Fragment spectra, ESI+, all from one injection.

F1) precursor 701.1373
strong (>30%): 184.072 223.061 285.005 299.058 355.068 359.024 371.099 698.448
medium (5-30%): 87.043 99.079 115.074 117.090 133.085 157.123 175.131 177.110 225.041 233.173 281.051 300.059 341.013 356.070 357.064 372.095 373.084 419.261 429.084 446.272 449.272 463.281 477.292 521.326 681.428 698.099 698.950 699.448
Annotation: Fragments with one fitting formula: 87.043 C4H7O2+. Retention 9.9 min.

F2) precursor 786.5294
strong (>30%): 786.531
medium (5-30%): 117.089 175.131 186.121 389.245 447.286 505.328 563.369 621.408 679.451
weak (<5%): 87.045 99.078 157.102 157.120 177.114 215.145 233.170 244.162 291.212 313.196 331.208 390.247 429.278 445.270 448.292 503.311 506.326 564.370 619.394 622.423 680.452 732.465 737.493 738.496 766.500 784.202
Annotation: Fragments with one fitting formula: 157.102 C12H13+, 87.045 C4H7O2+. Retention 10.0 min.

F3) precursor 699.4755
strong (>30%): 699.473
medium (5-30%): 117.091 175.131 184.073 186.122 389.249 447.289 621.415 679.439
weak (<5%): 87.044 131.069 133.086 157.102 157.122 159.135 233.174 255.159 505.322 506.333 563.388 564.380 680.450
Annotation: Fragments with one fitting formula: 157.102 C12H13+, 87.044 C4H7O2+. Retention 9.4 min.

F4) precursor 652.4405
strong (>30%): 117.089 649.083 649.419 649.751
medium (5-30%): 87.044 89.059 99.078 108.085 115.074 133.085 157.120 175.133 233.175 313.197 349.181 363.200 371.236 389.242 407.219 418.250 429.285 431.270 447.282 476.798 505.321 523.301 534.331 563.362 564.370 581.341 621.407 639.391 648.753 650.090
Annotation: Fragments with one fitting formula: 89.059 C4H9O2+, 87.044 C4H7O2+. Retention 9.9 min.

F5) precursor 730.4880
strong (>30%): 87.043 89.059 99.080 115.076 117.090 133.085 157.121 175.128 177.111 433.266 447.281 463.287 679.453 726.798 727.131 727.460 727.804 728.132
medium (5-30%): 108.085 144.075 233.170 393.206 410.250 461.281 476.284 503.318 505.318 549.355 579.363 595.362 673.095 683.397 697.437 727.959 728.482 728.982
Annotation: Fragments with one fitting formula: 89.059 C4H9O2+, 87.043 C4H7O2+. Ranked ion formulas (unconfirmed): C42H68NO9+ 0.19. Retention 9.9 min.

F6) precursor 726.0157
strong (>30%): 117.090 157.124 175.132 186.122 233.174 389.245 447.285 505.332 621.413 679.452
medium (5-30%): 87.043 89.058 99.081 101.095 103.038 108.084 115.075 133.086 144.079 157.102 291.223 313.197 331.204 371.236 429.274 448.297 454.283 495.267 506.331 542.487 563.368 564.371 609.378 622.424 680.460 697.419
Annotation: Fragments with one fitting formula: 157.102 C12H13+, 103.038 C4H7O3+, 87.043 C4H7O2+. Retention 9.6 min.

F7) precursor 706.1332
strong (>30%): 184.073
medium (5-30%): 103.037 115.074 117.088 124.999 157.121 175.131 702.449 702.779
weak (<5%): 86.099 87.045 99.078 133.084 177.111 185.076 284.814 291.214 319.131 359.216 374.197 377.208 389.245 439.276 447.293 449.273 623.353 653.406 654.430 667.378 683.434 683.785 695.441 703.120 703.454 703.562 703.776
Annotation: No annotation. Retention 9.8 min.

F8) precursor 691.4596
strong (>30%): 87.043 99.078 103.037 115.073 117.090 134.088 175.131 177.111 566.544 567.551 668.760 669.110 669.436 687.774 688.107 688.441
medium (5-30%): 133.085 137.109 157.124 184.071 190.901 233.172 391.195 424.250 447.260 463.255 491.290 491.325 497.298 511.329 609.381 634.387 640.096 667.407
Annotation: Fragments with one fitting formula: 87.043 C4H7O2+. Retention 9.8 min.

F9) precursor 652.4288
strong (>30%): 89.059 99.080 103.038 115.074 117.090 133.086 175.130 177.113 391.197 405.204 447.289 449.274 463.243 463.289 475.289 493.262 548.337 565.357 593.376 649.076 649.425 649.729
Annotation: Best ion formula, uncertain: C32H62NO12+. This spectrum alone may not be enough to confirm it. Retention 9.5 min.

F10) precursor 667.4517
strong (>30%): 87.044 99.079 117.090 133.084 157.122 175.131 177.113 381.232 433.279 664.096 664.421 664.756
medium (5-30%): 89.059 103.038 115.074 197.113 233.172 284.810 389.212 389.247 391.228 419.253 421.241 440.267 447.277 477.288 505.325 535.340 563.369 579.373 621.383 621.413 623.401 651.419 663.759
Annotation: Losses from the precursor: C2H6O to 621.413. Fragments with one fitting formula: 103.038 C4H7O3+, 89.059 C4H9O2+, 87.044 C4H7O2+. Retention 9.8 min.

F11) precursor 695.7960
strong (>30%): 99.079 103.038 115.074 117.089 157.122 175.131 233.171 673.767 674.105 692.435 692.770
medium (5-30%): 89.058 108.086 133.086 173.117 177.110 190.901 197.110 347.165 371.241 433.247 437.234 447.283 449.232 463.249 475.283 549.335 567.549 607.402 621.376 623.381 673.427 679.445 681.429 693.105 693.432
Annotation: Fragments with one fitting formula: 103.038 C4H7O3+. Retention 10.0 min.

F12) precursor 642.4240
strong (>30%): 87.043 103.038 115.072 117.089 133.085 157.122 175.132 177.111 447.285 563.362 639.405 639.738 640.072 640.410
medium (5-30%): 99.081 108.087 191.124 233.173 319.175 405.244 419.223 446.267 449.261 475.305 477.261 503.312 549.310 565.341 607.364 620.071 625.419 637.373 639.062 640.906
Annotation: Fragments with one fitting formula: 103.038 C4H7O3+, 99.081 C6H11O+, 87.043 C4H7O2+. Retention 9.7 min.

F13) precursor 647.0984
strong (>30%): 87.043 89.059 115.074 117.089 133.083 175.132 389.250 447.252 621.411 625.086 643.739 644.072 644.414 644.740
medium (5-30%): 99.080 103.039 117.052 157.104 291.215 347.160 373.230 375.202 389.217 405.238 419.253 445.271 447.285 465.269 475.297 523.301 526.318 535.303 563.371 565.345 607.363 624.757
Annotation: Fragments with one fitting formula: 103.039 C4H7O3+, 89.059 C4H9O2+. Retention 9.9 min.

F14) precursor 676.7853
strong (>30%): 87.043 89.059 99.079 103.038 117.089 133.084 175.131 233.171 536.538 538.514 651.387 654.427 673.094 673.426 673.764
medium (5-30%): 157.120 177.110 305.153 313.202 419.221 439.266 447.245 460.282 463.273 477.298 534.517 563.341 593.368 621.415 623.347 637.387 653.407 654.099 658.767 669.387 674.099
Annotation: Fragments with one fitting formula: 103.038 C4H7O3+, 89.059 C4H9O2+. Retention 9.8 min.

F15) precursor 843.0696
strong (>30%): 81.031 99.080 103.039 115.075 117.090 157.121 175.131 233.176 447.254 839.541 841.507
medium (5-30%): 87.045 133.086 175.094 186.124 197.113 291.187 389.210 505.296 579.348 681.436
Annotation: Fragments with one fitting formula: 103.039 C4H7O3+, 87.045 C4H7O2+. Retention 9.2 min.

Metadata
Sample origin: Rattus norvegicus
Instrument: impact
Material: cecal content
Method: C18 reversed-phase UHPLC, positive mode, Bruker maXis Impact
Tags: GNPS, Metabolomics
